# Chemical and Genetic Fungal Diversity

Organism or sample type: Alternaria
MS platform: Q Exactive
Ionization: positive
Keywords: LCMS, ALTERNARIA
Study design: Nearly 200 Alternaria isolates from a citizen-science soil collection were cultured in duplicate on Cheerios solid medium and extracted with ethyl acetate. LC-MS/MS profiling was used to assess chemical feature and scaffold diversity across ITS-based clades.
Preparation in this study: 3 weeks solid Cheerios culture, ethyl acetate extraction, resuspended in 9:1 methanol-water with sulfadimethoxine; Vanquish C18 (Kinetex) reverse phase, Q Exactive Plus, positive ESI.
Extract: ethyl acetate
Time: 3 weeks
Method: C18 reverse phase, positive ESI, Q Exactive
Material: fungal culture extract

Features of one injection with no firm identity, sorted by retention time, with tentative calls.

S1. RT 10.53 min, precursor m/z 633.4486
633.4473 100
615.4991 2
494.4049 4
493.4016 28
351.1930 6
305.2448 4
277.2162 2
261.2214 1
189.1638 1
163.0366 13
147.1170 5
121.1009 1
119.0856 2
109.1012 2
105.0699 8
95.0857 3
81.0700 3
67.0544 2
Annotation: C39H62NaO5+; most likely C39H62O5 as [M+Na]+. No structure assigned.
Assigned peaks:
67.0544 = C5H7+
81.0700 = C6H9+
95.0857 = C7H11+
105.0699 = C8H9+
109.1012 = C8H13+
119.0856 = C9H11+
147.1170 = C11H15+
163.0366 = C7H8NaO3+
189.1638 = C14H21+
261.2214 = C18H29O+
277.2162 = C18H29O2+
305.2448 = C18H34NaO2+
351.1930 = C21H28NaO3+
493.4016 = C32H54NaO2+
633.4473 = C39H62NaO5+ precursor

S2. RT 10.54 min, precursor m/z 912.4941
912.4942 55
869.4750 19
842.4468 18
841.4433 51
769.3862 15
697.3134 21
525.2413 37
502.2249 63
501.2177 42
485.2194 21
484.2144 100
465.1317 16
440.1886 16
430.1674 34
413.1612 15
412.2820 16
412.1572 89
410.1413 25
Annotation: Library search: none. Formula: undetermined.

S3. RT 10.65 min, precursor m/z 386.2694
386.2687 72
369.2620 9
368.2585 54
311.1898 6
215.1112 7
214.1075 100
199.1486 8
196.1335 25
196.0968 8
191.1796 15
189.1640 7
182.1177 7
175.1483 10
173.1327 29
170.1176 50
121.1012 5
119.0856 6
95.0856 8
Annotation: C24H36NO3+; most likely C24H35NO3 as [M+H]+. No structure assigned.
Assigned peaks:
95.0856 = C7H11+
119.0856 = C9H11+
170.1176 = C9H16NO2+
173.1327 = C13H17+
175.1483 = C13H19+
182.1177 = C10H16NO2+
189.1640 = C14H21+
191.1796 = C14H23+
196.0968 = C10H14NO3+
196.1335 = C11H18NO2+
199.1486 = C15H19+
368.2585 = C24H34NO2+ (H2O lost)
386.2687 = C24H36NO3+ precursor

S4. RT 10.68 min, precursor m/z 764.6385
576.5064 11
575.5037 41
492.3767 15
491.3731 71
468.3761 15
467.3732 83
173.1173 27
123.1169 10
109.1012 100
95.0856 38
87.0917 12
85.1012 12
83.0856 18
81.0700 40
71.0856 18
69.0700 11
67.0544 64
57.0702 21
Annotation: Best ion formula, uncertain: C46H86NO7+.
Assigned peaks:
57.0702 = C4H9+
67.0544 = C5H7+
69.0700 = C5H9+
71.0856 = C5H11+
81.0700 = C6H9+
83.0856 = C6H11+
85.1012 = C6H13+
95.0856 = C7H11+
109.1012 = C8H13+
123.1169 = C9H15+
173.1173 = C9H17O3+
467.3732 = C28H51O5+
491.3731 = C30H51O5+
575.5037 = C37H67O4+

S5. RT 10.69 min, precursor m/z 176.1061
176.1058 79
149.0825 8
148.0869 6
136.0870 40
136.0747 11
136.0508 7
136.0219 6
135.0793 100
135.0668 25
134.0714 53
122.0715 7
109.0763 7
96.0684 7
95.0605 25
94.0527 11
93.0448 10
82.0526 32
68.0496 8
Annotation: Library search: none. Formula: undetermined. By mass alone: 149.0825 C7H9N4+, 148.0869 C8H10N3+, 136.0870 C7H10N3+, 135.0668 C6H7N4+, 134.0714 C7H8N3+, 122.0715 C6H8N3+, 109.0763 C6H9N2+, 68.0496 C4H6N+.

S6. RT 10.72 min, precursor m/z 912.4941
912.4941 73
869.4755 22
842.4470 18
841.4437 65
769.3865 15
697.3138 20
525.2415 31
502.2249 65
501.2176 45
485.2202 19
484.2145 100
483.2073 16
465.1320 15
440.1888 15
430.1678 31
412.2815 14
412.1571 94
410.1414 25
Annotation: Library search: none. Formula: undetermined.

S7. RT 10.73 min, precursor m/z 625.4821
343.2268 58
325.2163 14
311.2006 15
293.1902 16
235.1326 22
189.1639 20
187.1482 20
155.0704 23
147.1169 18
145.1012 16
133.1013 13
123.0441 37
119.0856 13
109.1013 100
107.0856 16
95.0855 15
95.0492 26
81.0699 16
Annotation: C40H65O5+; most likely C40H64O5 as [M+H]+. No structure assigned.
Assigned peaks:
81.0699 = C6H9+
95.0492 = C6H7O+
95.0855 = C7H11+
107.0856 = C8H11+
109.1013 = C8H13+
119.0856 = C9H11+
123.0441 = C7H7O2+
133.1013 = C10H13+
145.1012 = C11H13+
147.1169 = C11H15+
155.0704 = C8H11O3+
187.1482 = C14H19+
189.1639 = C14H21+
235.1326 = C14H19O3+
293.1902 = C21H25O+
311.2006 = C21H27O2+
325.2163 = C22H29O2+
343.2268 = C22H31O3+

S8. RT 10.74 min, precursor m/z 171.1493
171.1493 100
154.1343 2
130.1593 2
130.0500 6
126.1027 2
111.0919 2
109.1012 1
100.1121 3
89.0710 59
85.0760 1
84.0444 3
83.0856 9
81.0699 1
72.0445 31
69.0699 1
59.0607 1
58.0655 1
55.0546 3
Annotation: C9H19N2O+; most likely C9H18N2O as [M+H]+. No structure assigned.
Structure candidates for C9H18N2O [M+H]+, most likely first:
3-Cyclohexyl-1,1-dimethylurea, CN(C)C(=O)NC1CCCCC1 24%
other 76%
Assigned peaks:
55.0546 = C4H7+
72.0445 = C3H6NO+ (C6H13N lost)
83.0856 = C6H11+ (C3H8N2O lost)
84.0444 = C4H6NO+ (C5H13N lost)
89.0710 = C3H9N2O+ (C6H10 lost)
100.1121 = C6H14N+ (C3H5NO lost)
171.1493 = C9H19N2O+ precursor

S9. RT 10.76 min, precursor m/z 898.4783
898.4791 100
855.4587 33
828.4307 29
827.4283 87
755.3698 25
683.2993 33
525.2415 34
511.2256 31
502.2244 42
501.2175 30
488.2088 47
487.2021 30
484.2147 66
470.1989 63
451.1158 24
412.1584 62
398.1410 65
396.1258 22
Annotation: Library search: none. Formula: undetermined.

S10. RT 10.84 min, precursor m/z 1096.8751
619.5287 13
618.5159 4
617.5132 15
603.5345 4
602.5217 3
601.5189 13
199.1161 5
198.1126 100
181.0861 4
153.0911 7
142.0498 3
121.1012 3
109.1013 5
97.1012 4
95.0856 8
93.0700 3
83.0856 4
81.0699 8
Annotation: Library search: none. Formula: undetermined. By mass alone: 109.1013 C8H13+, 95.0856 C7H11+, 81.0699 C6H9+.

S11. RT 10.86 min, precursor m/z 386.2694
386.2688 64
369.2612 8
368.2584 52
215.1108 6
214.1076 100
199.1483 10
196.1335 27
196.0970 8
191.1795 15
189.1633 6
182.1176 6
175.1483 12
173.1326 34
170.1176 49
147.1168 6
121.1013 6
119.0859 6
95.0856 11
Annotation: C24H36NO3+; most likely C24H35NO3 as [M+H]+. No structure assigned.
Assigned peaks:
95.0856 = C7H11+
119.0859 = C9H11+
147.1168 = C11H15+
170.1176 = C9H16NO2+
173.1326 = C13H17+
175.1483 = C13H19+
182.1176 = C10H16NO2+
189.1633 = C14H21+
191.1795 = C14H23+
196.0970 = C10H14NO3+
196.1335 = C11H18NO2+
199.1483 = C15H19+
368.2584 = C24H34NO2+ (H2O lost)
386.2688 = C24H36NO3+ precursor

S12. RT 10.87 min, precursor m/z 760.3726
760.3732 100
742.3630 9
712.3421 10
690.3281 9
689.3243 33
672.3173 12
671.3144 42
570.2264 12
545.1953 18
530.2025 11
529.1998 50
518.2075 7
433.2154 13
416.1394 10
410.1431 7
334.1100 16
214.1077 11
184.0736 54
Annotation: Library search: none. Formula: undetermined. Neutral losses: H2O to 742.3630.

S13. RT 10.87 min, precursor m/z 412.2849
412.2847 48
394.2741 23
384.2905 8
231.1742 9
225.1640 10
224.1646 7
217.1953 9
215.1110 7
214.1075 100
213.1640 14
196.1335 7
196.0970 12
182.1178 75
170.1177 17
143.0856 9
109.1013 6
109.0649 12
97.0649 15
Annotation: The ion is C26H38NO3+. Likely class: Prenol lipids.
Assigned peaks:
97.0649 = C6H9O+
109.0649 = C7H9O+
109.1013 = C8H13+
143.0856 = C11H11+
170.1177 = C9H16NO2+
182.1178 = C10H16NO2+
196.0970 = C10H14NO3+
196.1335 = C11H18NO2+
213.1640 = C16H21+
217.1953 = C16H25+
224.1646 = C13H22NO2+
225.1640 = C17H21+
231.1742 = C16H23O+
384.2905 = C25H38NO2+ (CO lost)
394.2741 = C26H36NO2+ (H2O lost)
412.2847 = C26H38NO3+ precursor

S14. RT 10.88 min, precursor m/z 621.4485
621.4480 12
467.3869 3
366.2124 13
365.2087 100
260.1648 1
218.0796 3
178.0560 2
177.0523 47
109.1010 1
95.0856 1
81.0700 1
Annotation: C38H62NaO5+; most likely C38H62O5 as [M+Na]+. No structure assigned. This scan alone may not settle the call.
Assigned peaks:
177.0523 = C8H10NaO3+
365.2087 = C22H30NaO3+
621.4480 = C38H62NaO5+ precursor

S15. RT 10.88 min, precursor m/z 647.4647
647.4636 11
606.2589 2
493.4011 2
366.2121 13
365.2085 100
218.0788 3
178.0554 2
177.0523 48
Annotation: C40H64NaO5+; most likely C40H64O5 as [M+Na]+. No structure assigned. Another ion of the same compound would help confirm this.
Assigned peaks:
177.0523 = C8H10NaO3+
365.2085 = C22H30NaO3+
647.4636 = C40H64NaO5+ precursor

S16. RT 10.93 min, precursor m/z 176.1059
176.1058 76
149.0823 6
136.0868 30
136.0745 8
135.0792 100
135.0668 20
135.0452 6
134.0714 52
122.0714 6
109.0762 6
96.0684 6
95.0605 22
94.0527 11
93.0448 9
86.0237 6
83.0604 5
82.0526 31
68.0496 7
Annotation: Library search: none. Formula: undetermined. By mass alone: 149.0823 C7H9N4+, 136.0868 C7H10N3+, 135.0668 C6H7N4+, 134.0714 C7H8N3+, 122.0714 C6H8N3+, 109.0762 C6H9N2+, 68.0496 C4H6N+.

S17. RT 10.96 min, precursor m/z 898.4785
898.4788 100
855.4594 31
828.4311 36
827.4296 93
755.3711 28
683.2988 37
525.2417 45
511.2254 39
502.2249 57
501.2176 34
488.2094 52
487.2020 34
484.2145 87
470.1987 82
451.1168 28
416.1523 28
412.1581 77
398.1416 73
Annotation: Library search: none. Formula: undetermined.

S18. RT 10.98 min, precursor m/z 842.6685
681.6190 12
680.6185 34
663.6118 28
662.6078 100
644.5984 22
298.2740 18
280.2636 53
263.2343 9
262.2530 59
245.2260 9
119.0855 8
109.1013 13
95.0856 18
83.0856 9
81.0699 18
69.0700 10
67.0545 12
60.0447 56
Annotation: A weak lead: HexCer 42:2;O4, C48H91NO10, [M+H]+.
Assigned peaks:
60.0447 = C2H6NO+
67.0545 = C5H7+
69.0700 = C5H9+
81.0699 = C6H9+
83.0856 = C6H11+
95.0856 = C7H11+
109.1013 = C8H13+
119.0855 = C9H11+
245.2260 = C18H29+
262.2530 = C18H32N+
280.2636 = C18H34NO+
298.2740 = C18H36NO2+
644.5984 = C42H78NO3+
662.6078 = C42H80NO4+
680.6185 = C42H82NO5+

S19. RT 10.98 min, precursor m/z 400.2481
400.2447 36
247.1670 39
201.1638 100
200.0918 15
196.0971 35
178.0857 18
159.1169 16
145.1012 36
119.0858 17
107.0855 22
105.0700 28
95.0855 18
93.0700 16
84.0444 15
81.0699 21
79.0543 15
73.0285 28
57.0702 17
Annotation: [M+H]+ of C24H33NO4, probably Altersetin, CC=CC=CC1C=CC2CC(C)CCC2C1(C)C(O)=C1C(=O)NC(C(C)O)C1=O. Likely class: Pyrrolines.
Structure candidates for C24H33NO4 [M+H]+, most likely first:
Altersetin, CC=CC=CC1C=CC2CC(C)CCC2C1(C)C(O)=C1C(=O)NC(C(C)O)C1=O 77%
CC=CC=CC1C=CC2CC(C)CCC2C1(C)C(O)=C1C(=O)C(CO)N(C)C1=O 10%
other 13%
Assigned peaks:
57.0702 = C4H9+
73.0285 = C3H5O2+
79.0543 = C6H7+
81.0699 = C6H9+
84.0444 = C4H6NO+
93.0700 = C7H9+
95.0855 = C7H11+
105.0700 = C8H9+
107.0855 = C8H11+
119.0858 = C9H11+
145.1012 = C11H13+
159.1169 = C12H15+
178.0857 = C10H12NO2+
196.0971 = C10H14NO3+
200.0918 = C9H14NO4+
201.1638 = C15H21+
400.2447 = C24H34NO4+ precursor

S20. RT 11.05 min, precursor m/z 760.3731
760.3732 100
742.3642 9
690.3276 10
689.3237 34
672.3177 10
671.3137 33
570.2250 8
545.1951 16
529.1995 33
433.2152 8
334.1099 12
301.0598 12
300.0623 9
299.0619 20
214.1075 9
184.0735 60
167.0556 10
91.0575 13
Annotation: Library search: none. Formula: undetermined. Neutral losses: H2O to 742.3642.

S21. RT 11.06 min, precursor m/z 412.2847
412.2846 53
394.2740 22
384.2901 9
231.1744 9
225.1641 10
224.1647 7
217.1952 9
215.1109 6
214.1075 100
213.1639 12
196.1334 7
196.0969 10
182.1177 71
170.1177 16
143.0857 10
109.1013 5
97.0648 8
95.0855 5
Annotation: The ion is C26H38NO3+. Likely class: Prenol lipids.
Assigned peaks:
95.0855 = C7H11+
97.0648 = C6H9O+
109.1013 = C8H13+
143.0857 = C11H11+
170.1177 = C9H16NO2+
182.1177 = C10H16NO2+
196.0969 = C10H14NO3+
196.1334 = C11H18NO2+
213.1639 = C16H21+
217.1952 = C16H25+
224.1647 = C13H22NO2+
225.1641 = C17H21+
231.1744 = C16H23O+
384.2901 = C25H38NO2+ (CO lost)
394.2740 = C26H36NO2+ (H2O lost)
412.2846 = C26H38NO3+ precursor

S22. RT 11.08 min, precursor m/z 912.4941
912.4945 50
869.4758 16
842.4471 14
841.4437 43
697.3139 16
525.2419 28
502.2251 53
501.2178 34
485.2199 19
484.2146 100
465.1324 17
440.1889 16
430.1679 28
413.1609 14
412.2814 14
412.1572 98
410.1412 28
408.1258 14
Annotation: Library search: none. Formula: undetermined.

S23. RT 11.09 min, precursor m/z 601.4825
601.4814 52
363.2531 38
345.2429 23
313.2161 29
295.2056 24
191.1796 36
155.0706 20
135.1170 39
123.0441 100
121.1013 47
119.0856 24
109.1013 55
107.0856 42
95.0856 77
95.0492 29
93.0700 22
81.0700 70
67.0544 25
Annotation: Best ion formula, uncertain: C38H65O5+.
Assigned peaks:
67.0544 = C5H7+
81.0700 = C6H9+
93.0700 = C7H9+
95.0492 = C6H7O+
95.0856 = C7H11+
107.0856 = C8H11+
109.1013 = C8H13+
119.0856 = C9H11+
123.0441 = C7H7O2+
135.1170 = C10H15+
155.0706 = C8H11O3+
191.1796 = C14H23+
295.2056 = C21H27O+
313.2161 = C21H29O2+
345.2429 = C22H33O3+
363.2531 = C22H35O4+
601.4814 = C38H65O5+ precursor

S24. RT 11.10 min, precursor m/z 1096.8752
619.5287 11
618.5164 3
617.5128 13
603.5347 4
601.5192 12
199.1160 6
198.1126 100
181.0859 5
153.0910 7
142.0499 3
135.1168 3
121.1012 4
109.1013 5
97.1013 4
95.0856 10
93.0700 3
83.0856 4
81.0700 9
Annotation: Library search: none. Formula: undetermined. By mass alone: 109.1013 C8H13+, 95.0856 C7H11+, 81.0700 C6H9+.

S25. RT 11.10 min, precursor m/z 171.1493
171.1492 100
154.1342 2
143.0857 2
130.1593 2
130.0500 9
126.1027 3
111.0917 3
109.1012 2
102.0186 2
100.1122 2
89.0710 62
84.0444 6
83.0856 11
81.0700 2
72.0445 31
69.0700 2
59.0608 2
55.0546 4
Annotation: C9H19N2O+; most likely C9H18N2O as [M+H]+. No structure assigned.
Structure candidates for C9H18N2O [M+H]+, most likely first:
3-Cyclohexyl-1,1-dimethylurea, CN(C)C(=O)NC1CCCCC1 24%
other 76%
Assigned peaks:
55.0546 = C4H7+
72.0445 = C3H6NO+ (C6H13N lost)
83.0856 = C6H11+ (C3H8N2O lost)
84.0444 = C4H6NO+ (C5H13N lost)
89.0710 = C3H9N2O+ (C6H10 lost)
111.0917 = C6H11N2+ (C3H8O lost)
171.1492 = C9H19N2O+ precursor
